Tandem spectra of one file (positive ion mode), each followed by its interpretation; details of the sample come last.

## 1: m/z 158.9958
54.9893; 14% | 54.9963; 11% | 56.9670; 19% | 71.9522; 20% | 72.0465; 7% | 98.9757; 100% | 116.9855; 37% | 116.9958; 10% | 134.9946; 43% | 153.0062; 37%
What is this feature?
Likely inorganic or metal-containing ion. (p = 0.80). Elutes at 0.1 min.

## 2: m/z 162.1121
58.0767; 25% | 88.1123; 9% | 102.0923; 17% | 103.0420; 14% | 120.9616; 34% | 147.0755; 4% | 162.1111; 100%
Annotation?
Tentative composition C7H16NO3+. (p = 0.83). Elutes at 0.4 min.
Peak formulas, by exact mass: 88.1123 C5H14N+ (C2H2O3 lost) | 102.0923 C5H12NO+ (C2H4O2 lost) | 162.1111 precursor

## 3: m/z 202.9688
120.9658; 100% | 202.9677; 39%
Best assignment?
Reads as salt cluster ion (C4H6O4Na2K+). (p = 0.97). Elutes at 0.4 min.

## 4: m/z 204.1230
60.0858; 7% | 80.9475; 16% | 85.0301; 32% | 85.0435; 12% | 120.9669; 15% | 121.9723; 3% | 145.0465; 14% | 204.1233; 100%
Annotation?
Composition C9H18NO4+; not identified further. Elutes at 0.4 min.

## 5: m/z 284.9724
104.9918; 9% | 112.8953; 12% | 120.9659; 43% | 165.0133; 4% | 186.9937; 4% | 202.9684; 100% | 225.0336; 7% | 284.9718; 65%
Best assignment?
Likely inorganic or metal-containing ion. (p = 0.80). Elutes at 0.4 min.

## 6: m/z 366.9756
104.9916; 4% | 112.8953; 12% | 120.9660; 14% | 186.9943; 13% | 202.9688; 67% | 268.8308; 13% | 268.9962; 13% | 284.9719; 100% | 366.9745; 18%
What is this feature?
Likely inorganic or metal-containing ion. (p = 0.80). Elutes at 0.4 min.

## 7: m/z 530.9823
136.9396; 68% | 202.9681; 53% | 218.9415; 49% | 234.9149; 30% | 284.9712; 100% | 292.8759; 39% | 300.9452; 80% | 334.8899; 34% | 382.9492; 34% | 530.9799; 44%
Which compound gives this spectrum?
Likely inorganic or metal-containing ion. (p = 0.80). Elutes at 0.4 min.

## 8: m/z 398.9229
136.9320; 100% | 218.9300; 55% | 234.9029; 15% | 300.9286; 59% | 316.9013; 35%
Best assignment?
Likely inorganic or metal-containing ion. (p = 0.80). Elutes at 0.4 min.

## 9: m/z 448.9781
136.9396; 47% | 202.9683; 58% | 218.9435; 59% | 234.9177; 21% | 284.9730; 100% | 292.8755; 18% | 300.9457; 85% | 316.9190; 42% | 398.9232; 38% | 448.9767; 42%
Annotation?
Likely inorganic or metal-containing ion. (p = 0.80). Elutes at 0.4 min.

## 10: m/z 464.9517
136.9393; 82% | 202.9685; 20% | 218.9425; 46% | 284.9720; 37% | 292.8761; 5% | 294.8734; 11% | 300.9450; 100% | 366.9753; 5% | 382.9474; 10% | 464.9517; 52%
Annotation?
Likely inorganic or metal-containing ion. (p = 0.80). Elutes at 0.4 min.

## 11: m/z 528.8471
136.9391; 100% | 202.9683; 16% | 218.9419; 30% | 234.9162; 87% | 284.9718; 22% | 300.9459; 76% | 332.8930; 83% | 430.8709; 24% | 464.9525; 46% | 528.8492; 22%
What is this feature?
Likely inorganic or metal-containing ion. (p = 0.80). Elutes at 0.4 min.

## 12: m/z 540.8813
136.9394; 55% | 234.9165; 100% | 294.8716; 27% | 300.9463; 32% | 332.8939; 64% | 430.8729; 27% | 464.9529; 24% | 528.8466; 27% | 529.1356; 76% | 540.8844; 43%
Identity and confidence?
Likely inorganic or metal-containing ion. (p = 0.80). Elutes at 0.4 min.

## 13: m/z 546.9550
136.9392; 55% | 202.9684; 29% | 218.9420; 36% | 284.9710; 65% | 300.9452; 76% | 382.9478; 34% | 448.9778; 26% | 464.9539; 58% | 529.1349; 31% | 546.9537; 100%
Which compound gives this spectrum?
Likely inorganic or metal-containing ion. (p = 0.80). Elutes at 0.4 min.

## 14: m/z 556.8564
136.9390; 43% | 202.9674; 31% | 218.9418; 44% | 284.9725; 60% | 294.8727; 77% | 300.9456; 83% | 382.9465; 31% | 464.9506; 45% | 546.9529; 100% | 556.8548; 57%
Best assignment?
Likely inorganic or metal-containing ion. (p = 0.80). Elutes at 0.4 min.

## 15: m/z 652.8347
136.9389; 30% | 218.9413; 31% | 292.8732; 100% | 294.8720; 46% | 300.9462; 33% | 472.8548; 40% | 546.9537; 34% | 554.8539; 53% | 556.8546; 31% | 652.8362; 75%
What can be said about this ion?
Likely inorganic or metal-containing ion. (p = 0.80). Elutes at 0.4 min.

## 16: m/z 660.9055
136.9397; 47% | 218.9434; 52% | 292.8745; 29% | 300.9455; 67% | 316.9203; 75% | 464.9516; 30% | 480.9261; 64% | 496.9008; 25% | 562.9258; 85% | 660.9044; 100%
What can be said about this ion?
Likely inorganic or metal-containing ion. (p = 0.80). Elutes at 0.4 min.

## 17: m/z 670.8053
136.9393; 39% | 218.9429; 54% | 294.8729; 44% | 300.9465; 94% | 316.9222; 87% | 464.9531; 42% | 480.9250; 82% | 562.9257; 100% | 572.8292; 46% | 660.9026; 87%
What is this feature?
Likely inorganic or metal-containing ion. (p = 0.80). Elutes at 0.4 min.

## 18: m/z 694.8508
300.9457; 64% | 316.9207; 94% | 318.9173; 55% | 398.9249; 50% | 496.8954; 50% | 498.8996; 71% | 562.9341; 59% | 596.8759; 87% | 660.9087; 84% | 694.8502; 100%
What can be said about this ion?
Likely inorganic or metal-containing ion. (p = 0.80). Elutes at 0.4 min.

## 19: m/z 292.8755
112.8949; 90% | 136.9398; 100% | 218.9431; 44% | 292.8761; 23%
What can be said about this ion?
Reads as salt cluster ion (C2H6O6ClPNaK2+). (p = 0.95). Elutes at 0.4 min.

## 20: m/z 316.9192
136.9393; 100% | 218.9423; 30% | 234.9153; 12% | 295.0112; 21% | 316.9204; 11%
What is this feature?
Reads as salt cluster ion (C4H9O8PNaK2+). (p = 0.97). Elutes at 0.5 min.

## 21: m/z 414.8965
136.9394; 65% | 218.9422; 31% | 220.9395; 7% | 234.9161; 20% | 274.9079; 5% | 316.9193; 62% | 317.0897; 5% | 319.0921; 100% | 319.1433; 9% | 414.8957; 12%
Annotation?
Likely inorganic or metal-containing ion. (p = 0.80). Elutes at 0.5 min.

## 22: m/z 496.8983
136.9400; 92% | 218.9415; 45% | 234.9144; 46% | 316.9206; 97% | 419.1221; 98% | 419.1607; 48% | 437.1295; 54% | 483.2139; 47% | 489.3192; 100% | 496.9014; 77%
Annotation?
Likely inorganic or metal-containing ion. A better scan would help confirm this. (p = 0.73). Elutes at 0.5 min.

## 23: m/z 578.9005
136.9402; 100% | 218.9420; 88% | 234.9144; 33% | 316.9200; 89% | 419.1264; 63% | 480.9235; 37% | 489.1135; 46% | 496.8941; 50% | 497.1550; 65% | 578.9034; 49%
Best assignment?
Likely inorganic or metal-containing ion. A better scan would help confirm this. (p = 0.57). Elutes at 0.5 min.

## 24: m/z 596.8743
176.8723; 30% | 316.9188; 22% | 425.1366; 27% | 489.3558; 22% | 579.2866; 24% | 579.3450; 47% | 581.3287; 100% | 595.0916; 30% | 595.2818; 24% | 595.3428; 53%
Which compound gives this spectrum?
Likely inorganic or metal-containing ion. A better scan would help confirm this. (p = 0.78). Elutes at 0.5 min.

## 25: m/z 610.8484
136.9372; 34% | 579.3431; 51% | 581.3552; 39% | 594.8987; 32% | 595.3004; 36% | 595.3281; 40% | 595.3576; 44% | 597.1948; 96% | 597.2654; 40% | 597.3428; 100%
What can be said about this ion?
Likely inorganic or metal-containing ion. A better scan would help confirm this. (p = 0.77). Elutes at 0.5 min.

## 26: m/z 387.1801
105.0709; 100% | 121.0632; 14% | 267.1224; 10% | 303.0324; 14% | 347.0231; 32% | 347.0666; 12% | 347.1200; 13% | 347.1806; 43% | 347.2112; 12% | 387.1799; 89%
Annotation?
Composition C22H27O6+; not identified further. A better scan would help confirm this. Elutes at 0.5 min.

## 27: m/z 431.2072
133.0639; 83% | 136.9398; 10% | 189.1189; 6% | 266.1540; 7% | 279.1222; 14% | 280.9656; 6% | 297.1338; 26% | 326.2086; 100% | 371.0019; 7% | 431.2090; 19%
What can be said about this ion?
C24H31O7+; most likely C24H30O7 as [M+H]+. No structure assigned. A better scan would help confirm this. (p = 0.85). Elutes at 0.5 min.
Peak formulas, by exact mass: 133.0639 C9H9O+ | 279.1222 C15H19O5+ | 297.1338 C15H21O6+ | 431.2090 precursor

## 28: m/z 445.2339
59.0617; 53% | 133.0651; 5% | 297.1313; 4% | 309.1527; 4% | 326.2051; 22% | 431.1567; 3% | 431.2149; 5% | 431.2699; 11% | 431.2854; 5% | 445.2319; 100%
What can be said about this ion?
Composition C24H33N2O6+; not identified further. This ion alone may not settle the call. Elutes at 0.5 min.

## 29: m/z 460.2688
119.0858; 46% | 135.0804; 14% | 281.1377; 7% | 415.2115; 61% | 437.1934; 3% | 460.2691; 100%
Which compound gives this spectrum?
Tentative composition C26H38NO6+. (p = 0.59). Elutes at 0.6 min.
Peak formulas, by exact mass: 119.0858 C9H11+ | 135.0804 C9H11O+ | 281.1377 C15H21O5+ | 415.2115 C24H31O6+ (C2H7N lost) | 460.2691 precursor

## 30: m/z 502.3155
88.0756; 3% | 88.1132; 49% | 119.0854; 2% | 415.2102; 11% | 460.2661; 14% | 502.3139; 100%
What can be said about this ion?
Neutral losses: C3H6 to 460.2661. By mass alone: 88.0756 C4H10NO+. No confident formula. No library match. Elutes at 0.6 min.

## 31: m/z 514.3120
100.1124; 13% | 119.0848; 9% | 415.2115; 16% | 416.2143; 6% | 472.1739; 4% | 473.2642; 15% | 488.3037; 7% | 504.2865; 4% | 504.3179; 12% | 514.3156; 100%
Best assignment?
By mass alone: 119.0848 C9H11+, 100.1124 C6H14N+. No confident formula. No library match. Elutes at 0.6 min.

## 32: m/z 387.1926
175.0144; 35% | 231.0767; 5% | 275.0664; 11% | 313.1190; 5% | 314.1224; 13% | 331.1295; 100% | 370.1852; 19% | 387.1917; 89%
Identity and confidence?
Neutral losses: C4H8 to 331.1295. Ranked ion formulas (unconfirmed): C21H27N2O5+ (71% of fragment height). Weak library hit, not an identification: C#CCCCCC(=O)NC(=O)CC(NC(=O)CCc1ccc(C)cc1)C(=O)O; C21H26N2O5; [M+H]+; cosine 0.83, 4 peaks. Elutes at 0.7 min.

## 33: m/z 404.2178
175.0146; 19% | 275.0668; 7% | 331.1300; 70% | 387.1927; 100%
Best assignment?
Likely metal adduct ion. (p = 0.57). Elutes at 0.8 min.

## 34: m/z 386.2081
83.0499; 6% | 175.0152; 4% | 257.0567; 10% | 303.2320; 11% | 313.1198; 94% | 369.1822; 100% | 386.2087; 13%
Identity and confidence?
Tentative composition C19H33NO5P+. (p = 0.57). Elutes at 0.8 min.
Peak formulas, by exact mass: 83.0499 C5H7O+ | 175.0152 C6H8O4P+ | 257.0567 C11H14O5P+ | 313.1198 C15H22O5P+ (C4H11N lost) | 369.1822 C19H30O5P+ (NH3 lost) | 386.2087 precursor

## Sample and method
Source: Mus musculus
Sample metadata: treatment: maternal control diet plus BPA; material: plasma; time: 10 months
Data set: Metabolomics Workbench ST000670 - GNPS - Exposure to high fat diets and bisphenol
Keywords: Metabolomics Workbench, ST000670, MS analysis
